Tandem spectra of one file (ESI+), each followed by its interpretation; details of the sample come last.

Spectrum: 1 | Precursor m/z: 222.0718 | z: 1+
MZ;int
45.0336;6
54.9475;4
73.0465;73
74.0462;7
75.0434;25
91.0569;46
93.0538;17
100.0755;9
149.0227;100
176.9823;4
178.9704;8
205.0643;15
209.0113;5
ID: Low-mass fragments fit 100.0755 C5H10NO+, 93.0538 C3H9O3+, 75.0434 C3H7O2+, 45.0336 C2H5O+. Eluted at 5.0 min.

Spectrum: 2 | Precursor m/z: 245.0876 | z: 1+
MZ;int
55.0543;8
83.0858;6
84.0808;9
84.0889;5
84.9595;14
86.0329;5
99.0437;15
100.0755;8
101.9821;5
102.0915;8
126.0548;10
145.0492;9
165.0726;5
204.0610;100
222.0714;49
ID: Low-mass fragments fit 126.0548 C6H8NO2+, 100.0755 C5H10NO+, 99.0437 C5H7O2+. Eluted at 5.0 min.

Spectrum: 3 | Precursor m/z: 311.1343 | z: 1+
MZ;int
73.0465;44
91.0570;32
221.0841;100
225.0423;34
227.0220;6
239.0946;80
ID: Reads as siloxane background ion. Eluted at 5.1 min.

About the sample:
Organism or sample type: Homo sapiens
Instrument: Orbitrap Eclipse
Study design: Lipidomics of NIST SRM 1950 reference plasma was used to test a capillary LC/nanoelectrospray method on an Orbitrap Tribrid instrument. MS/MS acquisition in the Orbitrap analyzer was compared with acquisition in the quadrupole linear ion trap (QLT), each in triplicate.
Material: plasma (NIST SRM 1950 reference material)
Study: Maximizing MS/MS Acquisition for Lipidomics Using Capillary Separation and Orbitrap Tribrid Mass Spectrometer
Tags: lipidomics, nanoLC, tribrid instrument
